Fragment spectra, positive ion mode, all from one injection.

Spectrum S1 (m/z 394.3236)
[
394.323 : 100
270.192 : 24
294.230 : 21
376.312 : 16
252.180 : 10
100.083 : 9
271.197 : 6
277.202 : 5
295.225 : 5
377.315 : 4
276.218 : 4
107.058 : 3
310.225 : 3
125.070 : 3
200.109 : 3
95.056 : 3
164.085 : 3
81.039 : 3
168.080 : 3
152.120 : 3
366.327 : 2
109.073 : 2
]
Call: Mass differences fit H2O to 376.312, CO to 366.327. tR 362 s.

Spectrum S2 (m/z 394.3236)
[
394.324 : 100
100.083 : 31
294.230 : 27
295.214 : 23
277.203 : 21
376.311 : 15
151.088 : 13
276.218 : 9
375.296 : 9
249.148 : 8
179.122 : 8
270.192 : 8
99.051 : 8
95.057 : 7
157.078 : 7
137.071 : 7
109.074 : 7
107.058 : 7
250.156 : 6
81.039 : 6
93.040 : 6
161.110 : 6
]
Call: Mass differences fit H2O to 376.311. Small ions: 137.071 C7H9N2O+. tR 364 s.

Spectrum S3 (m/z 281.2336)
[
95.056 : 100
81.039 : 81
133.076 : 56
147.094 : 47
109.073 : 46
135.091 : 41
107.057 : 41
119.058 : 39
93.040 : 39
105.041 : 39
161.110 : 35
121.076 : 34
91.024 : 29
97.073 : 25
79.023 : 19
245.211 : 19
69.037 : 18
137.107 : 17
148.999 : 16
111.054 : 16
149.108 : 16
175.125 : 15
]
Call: Small ions: 137.107 C8H13N2+, 135.091 C8H11N2+, 121.076 C7H9N2+. tR 365 s.

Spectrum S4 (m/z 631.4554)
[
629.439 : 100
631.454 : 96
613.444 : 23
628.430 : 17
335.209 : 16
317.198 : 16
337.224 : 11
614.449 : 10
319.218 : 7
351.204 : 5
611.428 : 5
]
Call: Tentative composition C36H64NaO7+. tR 366 s.

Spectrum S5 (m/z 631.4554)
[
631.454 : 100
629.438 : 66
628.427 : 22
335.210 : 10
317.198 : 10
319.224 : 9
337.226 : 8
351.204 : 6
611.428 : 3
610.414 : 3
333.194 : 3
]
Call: Tentative composition C36H64NaO7+. tR 367 s.

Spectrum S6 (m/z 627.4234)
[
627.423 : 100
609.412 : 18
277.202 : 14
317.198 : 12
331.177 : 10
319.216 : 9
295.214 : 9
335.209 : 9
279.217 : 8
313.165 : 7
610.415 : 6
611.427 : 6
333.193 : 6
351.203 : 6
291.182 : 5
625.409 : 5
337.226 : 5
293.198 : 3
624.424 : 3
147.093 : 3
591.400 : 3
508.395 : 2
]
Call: Tentative formulas, best first: C33H59N2O9+, score 0.51. Top candidate: [M+H]+ of C33H58N2O9. If C33H59N2O9+: fragments: 609.412 C33H57N2O8+, 591.400 C33H55N2O7+, 337.226 C22H29N2O+, 319.216 C22H27N2+, 313.165 C16H25O6+, 291.182 C14H27O6+, 279.217 C14H31O5+, 277.202 C14H29O5+. Mass differences fit H2O to 609.412, 2 H2O to 591.400. tR 368 s.

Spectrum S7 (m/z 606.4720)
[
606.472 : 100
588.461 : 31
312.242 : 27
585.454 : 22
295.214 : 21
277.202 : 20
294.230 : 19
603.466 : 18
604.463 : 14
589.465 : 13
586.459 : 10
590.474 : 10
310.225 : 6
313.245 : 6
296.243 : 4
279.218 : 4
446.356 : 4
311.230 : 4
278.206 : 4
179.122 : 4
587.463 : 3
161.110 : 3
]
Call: Mass differences fit H2O to 588.461. tR 369 s.

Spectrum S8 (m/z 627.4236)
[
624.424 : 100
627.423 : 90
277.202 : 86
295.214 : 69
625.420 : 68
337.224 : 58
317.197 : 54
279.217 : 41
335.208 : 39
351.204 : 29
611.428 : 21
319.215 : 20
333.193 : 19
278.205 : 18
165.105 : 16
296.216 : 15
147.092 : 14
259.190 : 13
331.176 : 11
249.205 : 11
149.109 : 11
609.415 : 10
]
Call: Not annotated. tR 369 s.

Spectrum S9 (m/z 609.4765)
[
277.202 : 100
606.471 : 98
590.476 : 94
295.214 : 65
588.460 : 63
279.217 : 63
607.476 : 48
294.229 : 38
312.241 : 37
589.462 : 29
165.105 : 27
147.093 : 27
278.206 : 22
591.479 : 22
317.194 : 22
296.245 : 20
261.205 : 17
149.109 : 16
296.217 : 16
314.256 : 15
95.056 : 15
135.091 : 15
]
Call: Small ions: 135.091 C8H11N2+. tR 371 s.

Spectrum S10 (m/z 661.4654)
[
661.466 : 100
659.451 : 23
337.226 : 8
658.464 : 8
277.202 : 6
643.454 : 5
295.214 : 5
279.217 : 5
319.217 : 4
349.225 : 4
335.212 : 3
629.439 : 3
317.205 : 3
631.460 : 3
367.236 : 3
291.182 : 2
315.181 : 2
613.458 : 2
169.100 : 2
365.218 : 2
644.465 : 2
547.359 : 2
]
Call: Mass differences fit H2O to 643.454, CH4O to 629.439. tR 371 s.

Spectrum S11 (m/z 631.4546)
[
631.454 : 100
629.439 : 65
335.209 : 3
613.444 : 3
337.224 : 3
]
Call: Tentative composition C36H64NaO7+. tR 372 s.

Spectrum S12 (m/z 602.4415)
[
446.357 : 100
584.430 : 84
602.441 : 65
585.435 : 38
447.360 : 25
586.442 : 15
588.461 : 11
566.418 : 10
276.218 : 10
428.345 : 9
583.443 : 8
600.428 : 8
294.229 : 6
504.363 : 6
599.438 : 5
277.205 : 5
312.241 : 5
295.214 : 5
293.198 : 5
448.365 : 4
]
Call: Ion C34H61NNaO6+, likely [M+Na]+ of C34H61NO6; structure open. tR 372 s.

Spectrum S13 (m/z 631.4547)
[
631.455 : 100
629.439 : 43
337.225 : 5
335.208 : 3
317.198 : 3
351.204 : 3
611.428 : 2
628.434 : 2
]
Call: Tentative composition C36H64NaO7+. tR 374 s.

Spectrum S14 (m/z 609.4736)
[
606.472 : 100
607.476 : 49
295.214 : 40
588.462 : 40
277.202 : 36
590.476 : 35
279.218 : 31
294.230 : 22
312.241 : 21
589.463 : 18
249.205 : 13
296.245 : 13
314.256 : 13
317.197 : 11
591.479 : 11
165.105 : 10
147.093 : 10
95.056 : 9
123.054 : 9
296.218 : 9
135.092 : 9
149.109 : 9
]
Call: Small ions: 135.092 C8H11N2+. tR 375 s.

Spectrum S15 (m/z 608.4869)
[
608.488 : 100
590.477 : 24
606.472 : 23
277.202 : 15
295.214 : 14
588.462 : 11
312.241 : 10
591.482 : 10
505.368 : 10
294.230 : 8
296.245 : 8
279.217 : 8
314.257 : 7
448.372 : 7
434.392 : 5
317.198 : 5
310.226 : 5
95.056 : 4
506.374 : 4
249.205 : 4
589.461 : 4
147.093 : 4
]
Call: Tentative formulas, best first: C34H67NNaO6+, score 0.16. Mass differences fit H2O to 590.477. tR 375 s.

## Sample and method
Source given for the study: Several mushrooms species
Mass spectrometer: impact HD
Setting: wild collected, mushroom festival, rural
Extract: methanol
Material: mushroom fruiting body tissue
Data set: Mount Pisgah Mushrooms 2019 Samples
Keywords: Mushrooms, Mount Pisgah
Repository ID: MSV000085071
